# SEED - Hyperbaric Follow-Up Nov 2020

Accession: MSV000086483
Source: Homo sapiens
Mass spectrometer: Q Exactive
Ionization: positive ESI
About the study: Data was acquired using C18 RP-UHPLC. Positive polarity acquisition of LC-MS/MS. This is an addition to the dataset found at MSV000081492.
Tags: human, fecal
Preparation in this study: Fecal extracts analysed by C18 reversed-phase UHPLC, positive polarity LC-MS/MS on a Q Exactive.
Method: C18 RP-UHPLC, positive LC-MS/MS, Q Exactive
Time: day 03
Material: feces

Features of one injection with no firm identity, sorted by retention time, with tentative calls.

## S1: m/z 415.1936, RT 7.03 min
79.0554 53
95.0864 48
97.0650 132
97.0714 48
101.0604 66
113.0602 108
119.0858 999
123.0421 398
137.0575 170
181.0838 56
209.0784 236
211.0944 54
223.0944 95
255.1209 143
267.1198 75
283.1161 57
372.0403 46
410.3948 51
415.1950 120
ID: Low-mass fragments fit 119.0858 C9H11+, 113.0602 C6H9O2+, 101.0604 C5H9O2+, 97.0650 C6H9O+. Tentative formulas, best first: C18H32NaO9+ (78% of fragment height). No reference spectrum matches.

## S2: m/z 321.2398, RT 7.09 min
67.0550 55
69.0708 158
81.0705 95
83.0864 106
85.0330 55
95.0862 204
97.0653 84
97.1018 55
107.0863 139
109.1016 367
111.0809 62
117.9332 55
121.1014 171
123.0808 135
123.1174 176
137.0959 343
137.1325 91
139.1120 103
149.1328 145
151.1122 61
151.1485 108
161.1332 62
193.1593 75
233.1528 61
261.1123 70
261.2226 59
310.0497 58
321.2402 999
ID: Low-mass fragments fit 151.1485 C11H19+, 139.1120 C9H15O+, 137.1325 C10H17+, 123.1174 C9H15+, 121.1014 C9H13+, 111.0809 C7H11O+, 109.1016 C8H13+, 97.1018 C7H13+, 97.0653 C6H9O+, 95.0862 C7H11+, 81.0705 C6H9+. No confident formula. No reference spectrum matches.

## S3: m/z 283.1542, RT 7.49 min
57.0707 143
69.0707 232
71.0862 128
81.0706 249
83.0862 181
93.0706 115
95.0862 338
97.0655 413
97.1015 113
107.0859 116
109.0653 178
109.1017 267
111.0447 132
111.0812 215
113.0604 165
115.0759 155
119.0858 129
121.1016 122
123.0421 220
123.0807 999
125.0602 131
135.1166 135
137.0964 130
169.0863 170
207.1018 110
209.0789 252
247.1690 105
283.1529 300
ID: C15H23O5+; most likely C15H22O5 as [M+H]+. No structure assigned.
Peak assignments: 57.0707 C4H9+ | 69.0707 C5H9+ | 71.0862 C5H11+ | 81.0706 C6H9+ | 83.0862 C6H11+ | 93.0706 C7H9+ (loss of C8H14O5) | 95.0862 C7H11+ (loss of C8H12O5) | 97.0655 C6H9O+ (loss of C9H14O4) | 97.1015 C7H13+ (loss of C8H10O5) | 107.0859 C8H11+ (loss of C7H12O5) | 109.0653 C7H9O+ (loss of C8H14O4) | 109.1017 C8H13+ (loss of C7H10O5) | 111.0447 C6H7O2+ (loss of C9H16O3) | 111.0812 C7H11O+ (loss of C8H12O4) | 113.0604 C6H9O2+ (loss of C9H14O3) | 115.0759 C6H11O2+ (loss of C9H12O3) | 119.0858 C9H11+ (loss of C6H12O5) | 121.1016 C9H13+ (loss of C6H10O5) | 125.0602 C7H9O2+ (loss of C8H14O3) | 135.1166 C10H15+ (loss of C5H8O5) | 137.0964 C9H13O+ (loss of C6H10O4) | 169.0863 C9H13O3+ (loss of C6H10O2) | 207.1018 C12H15O3+ (loss of C3H8O2) | 283.1529 C15H23O5+ (precursor)

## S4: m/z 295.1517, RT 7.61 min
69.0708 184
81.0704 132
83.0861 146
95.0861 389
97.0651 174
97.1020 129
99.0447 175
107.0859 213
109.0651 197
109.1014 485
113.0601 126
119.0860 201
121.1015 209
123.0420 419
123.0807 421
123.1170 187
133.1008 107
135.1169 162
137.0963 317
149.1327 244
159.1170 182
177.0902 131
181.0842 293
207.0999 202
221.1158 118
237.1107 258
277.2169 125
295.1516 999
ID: Tentative composition C14H24NaO5+. This ion alone may not settle the call.
Peak assignments: 69.0708 C5H9+ | 81.0704 C6H9+ | 83.0861 C6H11+ | 95.0861 C7H11+ | 97.0651 C6H9O+ (loss of C8H15NaO4) | 97.1020 C7H13+ (loss of C7H11NaO5) | 99.0447 C5H7O2+ (loss of C9H17NaO3) | 107.0859 C8H11+ (loss of C6H13NaO5) | 109.0651 C7H9O+ (loss of C7H15NaO4) | 109.1014 C8H13+ (loss of C6H11NaO5) | 113.0601 C6H9O2+ (loss of C8H15NaO3) | 119.0860 C9H11+ (loss of C5H13NaO5) | 121.1015 C9H13+ (loss of C5H11NaO5) | 123.0420 C5H8NaO2+ (loss of C9H16O3) | 123.1170 C9H15+ (loss of C5H9NaO5) | 133.1008 C10H13+ (loss of C4H11NaO5) | 135.1169 C10H15+ (loss of C4H9NaO5) | 137.0963 C9H13O+ (loss of C5H11NaO4) | 149.1327 C11H17+ (loss of C3H7NaO5) | 159.1170 C12H15+ (loss of C2H9NaO5) | 181.0842 C8H14NaO3+ (loss of C6H10O2) | 207.0999 C10H16NaO3+ (loss of C4H8O2) | 221.1158 C11H18NaO3+ (loss of C3H6O2) | 237.1107 C11H18NaO4+ (loss of C3H6O) | 295.1516 C14H24NaO5+ (precursor)

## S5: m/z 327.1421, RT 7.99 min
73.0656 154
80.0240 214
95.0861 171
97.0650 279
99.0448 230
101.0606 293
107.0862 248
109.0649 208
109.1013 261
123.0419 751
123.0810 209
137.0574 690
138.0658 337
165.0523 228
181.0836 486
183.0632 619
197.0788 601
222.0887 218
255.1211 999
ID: Tentative composition C14H24NaO7+.
Peak assignments: 73.0656 C4H9O+ | 95.0861 C7H11+ | 97.0650 C6H9O+ | 99.0448 C5H7O2+ | 101.0606 C5H9O2+ | 107.0862 C8H11+ | 109.0649 C7H9O+ | 109.1013 C8H13+ | 123.0419 C5H8NaO2+ | 137.0574 C6H10NaO2+ (loss of C8H14O5) | 165.0523 C7H10NaO3+ (loss of C7H14O4) | 181.0836 C8H14NaO3+ (loss of C6H10O4) | 183.0632 C7H12NaO4+ (loss of C7H12O3) | 197.0788 C8H14NaO4+ (loss of C6H10O3) | 222.0887 C12H14O4+• | 255.1211 C11H20NaO5+ (loss of C3H4O2)

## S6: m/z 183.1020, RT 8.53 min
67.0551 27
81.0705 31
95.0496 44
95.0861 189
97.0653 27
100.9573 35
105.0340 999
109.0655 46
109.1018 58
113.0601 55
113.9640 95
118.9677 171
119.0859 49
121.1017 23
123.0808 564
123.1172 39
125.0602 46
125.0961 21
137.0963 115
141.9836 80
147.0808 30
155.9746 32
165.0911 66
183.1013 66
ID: C10H15O3+; most likely C10H14O3 as [M+H]+. No structure assigned.
Peak assignments: 95.0496 C6H7O+ (loss of C4H8O2) | 95.0861 C7H11+ (loss of C3H4O3) | 105.0340 C7H5O+ (loss of C3H10O2) | 109.0655 C7H9O+ (loss of C3H6O2) | 109.1018 C8H13+ (loss of C2H2O3) | 113.0601 C6H9O2+ (loss of C4H6O) | 119.0859 C9H11+ (loss of CH2O2 + H2O) | 125.0602 C7H9O2+ (loss of C3H6O) | 137.0963 C9H13O+ (loss of CH2O2) | 165.0911 C10H13O2+ (loss of H2O) | 183.1013 C10H15O3+ (precursor)

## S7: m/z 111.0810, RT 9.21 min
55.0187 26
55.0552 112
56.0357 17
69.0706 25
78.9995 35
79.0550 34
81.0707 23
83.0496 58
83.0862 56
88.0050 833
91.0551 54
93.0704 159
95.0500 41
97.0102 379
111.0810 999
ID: C7H11O+; most likely C7H10O as [M+H]+. No structure assigned.

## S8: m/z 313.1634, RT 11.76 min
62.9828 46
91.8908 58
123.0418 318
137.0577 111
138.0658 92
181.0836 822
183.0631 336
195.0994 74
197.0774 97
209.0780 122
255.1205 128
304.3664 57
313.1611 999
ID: C14H26NaO6+; most likely C14H26O6 as [M+Na]+. No structure assigned.
Peak assignments: 123.0418 C5H8NaO2+ (loss of C9H18O4) | 137.0577 C6H10NaO2+ (loss of C8H16O4) | 181.0836 C8H14NaO3+ (loss of C6H12O3) | 183.0631 C7H12NaO4+ (loss of C7H14O2) | 195.0994 C9H16NaO3+ (loss of C5H10O3) | 209.0780 C9H14NaO4+ (loss of C5H12O2) | 255.1205 C11H20NaO5+ (loss of C3H6O) | 313.1611 C14H26NaO6+ (precursor)

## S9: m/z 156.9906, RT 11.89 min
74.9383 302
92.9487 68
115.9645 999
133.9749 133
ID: Reads as inorganic or metal-containing ion.

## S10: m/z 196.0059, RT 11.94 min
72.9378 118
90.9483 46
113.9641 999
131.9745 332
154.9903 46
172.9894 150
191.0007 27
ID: Reads as inorganic or metal-containing ion.

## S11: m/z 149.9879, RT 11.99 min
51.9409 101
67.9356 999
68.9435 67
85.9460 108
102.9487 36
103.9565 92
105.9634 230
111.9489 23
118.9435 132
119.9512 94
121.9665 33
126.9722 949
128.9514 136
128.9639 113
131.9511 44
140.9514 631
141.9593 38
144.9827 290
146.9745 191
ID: Reads as inorganic or metal-containing ion.

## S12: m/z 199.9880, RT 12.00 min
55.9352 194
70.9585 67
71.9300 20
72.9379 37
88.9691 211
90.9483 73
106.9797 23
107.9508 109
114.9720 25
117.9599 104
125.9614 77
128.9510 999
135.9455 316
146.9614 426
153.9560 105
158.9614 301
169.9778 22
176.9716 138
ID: Reads as inorganic or metal-containing ion.

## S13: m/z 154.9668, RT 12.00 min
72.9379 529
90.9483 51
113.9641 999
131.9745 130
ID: Reads as inorganic or metal-containing ion.

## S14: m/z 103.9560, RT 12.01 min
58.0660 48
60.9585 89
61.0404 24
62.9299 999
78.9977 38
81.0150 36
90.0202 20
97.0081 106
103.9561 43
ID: Reads as inorganic or metal-containing ion.

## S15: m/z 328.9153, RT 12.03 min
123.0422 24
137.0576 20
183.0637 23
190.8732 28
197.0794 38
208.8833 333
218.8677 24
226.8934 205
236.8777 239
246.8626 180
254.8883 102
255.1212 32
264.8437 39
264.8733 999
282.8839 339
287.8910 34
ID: Reads as inorganic or metal-containing ion.

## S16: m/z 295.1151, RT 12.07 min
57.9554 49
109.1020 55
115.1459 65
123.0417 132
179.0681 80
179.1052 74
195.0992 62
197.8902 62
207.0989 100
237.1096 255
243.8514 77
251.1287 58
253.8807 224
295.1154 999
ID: Tentative composition C13H20NaO6+. This spectrum alone may not be enough to confirm it.
Peak assignments: 109.1020 C8H13+ (loss of C5H7NaO6) | 123.0417 C5H8NaO2+ (loss of C8H12O4) | 179.0681 C8H12NaO3+ (loss of C5H8O3) | 179.1052 C9H16NaO2+ (loss of C4H4O4) | 195.0992 C9H16NaO3+ (loss of C4H4O3) | 207.0989 C10H16NaO3+ (loss of C3H4O3) | 237.1096 C11H18NaO4+ (loss of C2H2O2) | 295.1154 C13H20NaO6+ (precursor)
